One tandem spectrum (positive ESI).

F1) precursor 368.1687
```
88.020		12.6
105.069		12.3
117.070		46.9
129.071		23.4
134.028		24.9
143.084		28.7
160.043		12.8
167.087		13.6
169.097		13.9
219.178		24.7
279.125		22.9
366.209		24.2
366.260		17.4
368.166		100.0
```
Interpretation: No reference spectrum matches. No confident formula. Low-mass fragments fit 129.071 C10H9+, 117.070 C9H9+. tR 181 s.

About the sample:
Source: Mus musculus
MS platform: maXis
Preparation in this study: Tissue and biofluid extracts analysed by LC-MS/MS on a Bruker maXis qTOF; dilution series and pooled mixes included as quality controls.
Run details: treatment: saline, no Streptococcus; material: brain
Project: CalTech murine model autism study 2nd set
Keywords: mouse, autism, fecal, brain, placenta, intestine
